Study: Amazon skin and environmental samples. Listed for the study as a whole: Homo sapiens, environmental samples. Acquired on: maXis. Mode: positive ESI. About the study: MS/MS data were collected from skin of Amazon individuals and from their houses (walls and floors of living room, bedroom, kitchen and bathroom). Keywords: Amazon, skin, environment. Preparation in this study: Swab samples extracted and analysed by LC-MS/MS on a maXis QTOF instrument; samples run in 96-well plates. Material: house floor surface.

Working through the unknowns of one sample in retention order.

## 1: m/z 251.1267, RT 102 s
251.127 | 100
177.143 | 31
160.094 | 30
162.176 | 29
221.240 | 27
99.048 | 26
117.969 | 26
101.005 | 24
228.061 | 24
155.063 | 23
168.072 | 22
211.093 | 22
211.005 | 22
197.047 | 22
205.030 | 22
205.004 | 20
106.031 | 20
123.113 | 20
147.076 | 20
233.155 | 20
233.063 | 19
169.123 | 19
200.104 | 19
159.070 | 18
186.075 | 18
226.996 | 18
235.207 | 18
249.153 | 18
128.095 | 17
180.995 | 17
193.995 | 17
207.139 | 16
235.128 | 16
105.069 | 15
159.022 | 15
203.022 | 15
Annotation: Best ion formula, uncertain: C12H20NaO4+. This scan alone may not settle the call. Much of the strong signal is not assigned to this ion.

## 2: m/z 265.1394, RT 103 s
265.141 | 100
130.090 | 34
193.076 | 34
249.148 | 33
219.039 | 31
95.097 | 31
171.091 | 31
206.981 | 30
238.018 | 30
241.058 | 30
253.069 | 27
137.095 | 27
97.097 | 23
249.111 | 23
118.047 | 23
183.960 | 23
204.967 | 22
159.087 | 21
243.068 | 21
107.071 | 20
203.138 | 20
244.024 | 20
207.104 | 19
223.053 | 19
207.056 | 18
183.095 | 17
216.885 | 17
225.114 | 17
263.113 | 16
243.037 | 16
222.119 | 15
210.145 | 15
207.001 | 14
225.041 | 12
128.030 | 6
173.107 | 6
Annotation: Small ions: 107.071 C4H11O3+.

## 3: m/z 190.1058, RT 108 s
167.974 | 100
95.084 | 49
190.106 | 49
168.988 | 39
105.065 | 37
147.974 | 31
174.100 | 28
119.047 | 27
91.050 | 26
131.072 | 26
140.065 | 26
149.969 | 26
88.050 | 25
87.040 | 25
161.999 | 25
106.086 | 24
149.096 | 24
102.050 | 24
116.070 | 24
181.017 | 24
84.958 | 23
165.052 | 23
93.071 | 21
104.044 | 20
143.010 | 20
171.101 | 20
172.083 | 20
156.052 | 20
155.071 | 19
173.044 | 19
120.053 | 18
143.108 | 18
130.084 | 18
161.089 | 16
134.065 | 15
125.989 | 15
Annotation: Losses from the precursor: C2H4O2 to 130.084. Small ions: 116.070 C5H10NO2+, 106.086 C4H12NO2+.

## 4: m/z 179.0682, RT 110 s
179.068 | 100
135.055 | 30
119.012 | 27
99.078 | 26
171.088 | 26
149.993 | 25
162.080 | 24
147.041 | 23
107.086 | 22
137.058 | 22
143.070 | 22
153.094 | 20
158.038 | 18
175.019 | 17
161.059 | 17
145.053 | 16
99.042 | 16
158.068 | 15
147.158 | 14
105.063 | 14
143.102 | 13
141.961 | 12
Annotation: The ion is C8H12NaO3+. Another ion of the same compound would help confirm this.

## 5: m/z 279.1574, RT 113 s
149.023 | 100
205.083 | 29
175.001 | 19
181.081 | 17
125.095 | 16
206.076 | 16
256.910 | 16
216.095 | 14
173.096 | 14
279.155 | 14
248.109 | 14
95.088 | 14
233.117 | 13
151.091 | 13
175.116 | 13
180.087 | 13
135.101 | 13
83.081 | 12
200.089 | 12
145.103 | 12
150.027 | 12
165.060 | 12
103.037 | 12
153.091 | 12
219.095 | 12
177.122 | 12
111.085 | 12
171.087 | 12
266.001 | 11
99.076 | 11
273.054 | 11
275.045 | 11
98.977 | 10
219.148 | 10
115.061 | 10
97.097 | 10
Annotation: Best ion formula, uncertain: C14H24NaO4+. Much of the strong signal is not assigned to this ion.

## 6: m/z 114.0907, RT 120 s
114.091 | 100 "precursor"
97.065 | 8 "C6H9O+ loss of NH3"
90.942 | 4
Annotation: The ion is C6H12NO+. This scan alone may not settle the call.

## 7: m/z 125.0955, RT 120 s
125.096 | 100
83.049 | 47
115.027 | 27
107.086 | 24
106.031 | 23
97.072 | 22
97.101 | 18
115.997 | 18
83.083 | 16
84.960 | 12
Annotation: Best ion formula, uncertain: C8H13O+.

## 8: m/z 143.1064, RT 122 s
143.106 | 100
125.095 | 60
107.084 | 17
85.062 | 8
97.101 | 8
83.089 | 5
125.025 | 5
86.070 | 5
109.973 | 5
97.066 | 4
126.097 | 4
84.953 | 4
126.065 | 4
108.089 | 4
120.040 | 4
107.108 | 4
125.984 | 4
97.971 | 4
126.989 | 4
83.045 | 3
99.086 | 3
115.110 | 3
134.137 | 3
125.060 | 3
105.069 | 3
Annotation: The ion is C8H15O2+. This scan alone may not settle the call.

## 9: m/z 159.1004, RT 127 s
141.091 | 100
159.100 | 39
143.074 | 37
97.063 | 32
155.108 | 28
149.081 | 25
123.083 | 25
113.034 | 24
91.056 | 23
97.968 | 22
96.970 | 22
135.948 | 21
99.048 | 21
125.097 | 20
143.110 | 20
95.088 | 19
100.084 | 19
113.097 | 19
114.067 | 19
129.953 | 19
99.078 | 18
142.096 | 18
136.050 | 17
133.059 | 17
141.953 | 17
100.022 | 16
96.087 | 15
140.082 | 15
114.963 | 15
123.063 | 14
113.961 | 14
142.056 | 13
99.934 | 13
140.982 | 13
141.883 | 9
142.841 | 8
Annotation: Small ions: 141.091 C8H13O2+.

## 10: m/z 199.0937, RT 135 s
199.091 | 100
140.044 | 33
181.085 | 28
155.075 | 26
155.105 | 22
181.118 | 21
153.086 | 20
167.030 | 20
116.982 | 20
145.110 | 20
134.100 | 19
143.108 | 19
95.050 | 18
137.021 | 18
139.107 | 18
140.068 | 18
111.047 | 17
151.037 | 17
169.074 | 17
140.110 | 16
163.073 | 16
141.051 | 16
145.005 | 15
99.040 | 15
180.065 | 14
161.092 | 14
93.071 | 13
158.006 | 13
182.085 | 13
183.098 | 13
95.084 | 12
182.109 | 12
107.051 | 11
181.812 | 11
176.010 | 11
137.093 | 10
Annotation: Losses from the precursor: 2 H2O to 163.073. Small ions: 161.092 C6H13N2O3+, 143.108 C8H15O2+.

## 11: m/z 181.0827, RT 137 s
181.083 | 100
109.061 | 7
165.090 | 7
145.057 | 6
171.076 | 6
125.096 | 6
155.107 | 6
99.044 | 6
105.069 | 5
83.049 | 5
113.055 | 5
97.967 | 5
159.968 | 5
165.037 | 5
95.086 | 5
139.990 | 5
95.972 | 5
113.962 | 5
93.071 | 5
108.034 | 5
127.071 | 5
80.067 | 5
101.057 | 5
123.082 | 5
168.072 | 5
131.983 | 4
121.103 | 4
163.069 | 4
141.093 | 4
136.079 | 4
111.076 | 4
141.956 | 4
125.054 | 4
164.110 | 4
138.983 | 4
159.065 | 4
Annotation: Best ion formula, uncertain: C8H14NaO3+. Another ion of the same compound would help confirm this.

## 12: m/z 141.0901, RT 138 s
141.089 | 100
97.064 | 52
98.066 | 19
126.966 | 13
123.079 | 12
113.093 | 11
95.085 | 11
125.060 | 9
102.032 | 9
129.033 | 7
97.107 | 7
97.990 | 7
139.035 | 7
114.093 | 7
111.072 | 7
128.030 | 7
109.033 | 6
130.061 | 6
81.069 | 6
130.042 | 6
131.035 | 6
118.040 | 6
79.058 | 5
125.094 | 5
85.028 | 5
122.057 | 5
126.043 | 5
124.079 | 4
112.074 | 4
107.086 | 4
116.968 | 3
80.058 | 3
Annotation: Losses from the precursor: H2O to 123.079, CH2O2 to 95.085, C2H4O2 to 81.069. Small ions: 125.060 C7H9O2+, 107.086 C8H11+, 85.028 C4H5O2+, 81.069 C6H9+.

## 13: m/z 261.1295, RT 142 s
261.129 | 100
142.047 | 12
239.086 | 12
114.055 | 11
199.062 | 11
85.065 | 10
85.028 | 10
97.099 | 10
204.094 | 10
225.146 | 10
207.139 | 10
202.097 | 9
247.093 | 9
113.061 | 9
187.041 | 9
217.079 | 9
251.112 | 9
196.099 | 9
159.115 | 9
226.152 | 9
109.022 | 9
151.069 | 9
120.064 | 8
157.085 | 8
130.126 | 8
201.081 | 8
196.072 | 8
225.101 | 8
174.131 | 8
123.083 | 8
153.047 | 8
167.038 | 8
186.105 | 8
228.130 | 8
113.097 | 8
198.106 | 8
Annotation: Best ion formula, uncertain: C10H22NaO6+. Another ion of the same compound would help confirm this.

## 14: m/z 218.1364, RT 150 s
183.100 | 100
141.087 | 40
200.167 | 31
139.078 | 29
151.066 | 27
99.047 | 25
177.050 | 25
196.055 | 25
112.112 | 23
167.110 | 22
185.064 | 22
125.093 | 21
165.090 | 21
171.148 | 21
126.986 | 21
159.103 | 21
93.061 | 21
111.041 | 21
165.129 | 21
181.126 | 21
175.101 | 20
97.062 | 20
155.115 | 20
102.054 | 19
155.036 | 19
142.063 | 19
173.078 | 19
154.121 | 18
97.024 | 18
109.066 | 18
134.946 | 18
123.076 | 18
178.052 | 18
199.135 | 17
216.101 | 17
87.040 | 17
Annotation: Losses from the precursor: H2O + NH3 to 183.100, C2H7N to 173.078, CH2O2 + H2O to 154.121. Small ions: 112.112 C7H14N+, 102.054 C4H8NO2+.

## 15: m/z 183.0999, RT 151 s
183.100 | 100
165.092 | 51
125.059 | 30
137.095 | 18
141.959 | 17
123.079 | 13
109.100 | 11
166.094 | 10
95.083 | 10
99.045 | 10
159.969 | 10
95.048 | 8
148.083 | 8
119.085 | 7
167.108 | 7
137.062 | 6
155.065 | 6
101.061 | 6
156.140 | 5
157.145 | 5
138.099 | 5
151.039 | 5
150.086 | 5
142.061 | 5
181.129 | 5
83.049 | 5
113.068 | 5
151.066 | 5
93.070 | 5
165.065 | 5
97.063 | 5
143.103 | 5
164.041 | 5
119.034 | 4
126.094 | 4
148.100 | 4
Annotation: Best ion formula, uncertain: C6H11N6O+.

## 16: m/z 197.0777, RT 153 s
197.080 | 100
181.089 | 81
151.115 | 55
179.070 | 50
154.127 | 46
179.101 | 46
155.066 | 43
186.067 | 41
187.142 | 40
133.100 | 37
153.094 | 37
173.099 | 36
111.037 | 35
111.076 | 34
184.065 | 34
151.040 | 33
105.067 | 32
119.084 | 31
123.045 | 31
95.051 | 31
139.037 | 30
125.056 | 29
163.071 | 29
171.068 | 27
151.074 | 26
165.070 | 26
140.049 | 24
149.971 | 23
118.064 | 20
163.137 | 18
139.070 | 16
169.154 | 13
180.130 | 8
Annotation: Best ion formula, uncertain: C8H14NaO4+. The call may need more than this one scan. Much of the strong signal is not assigned to this ion.
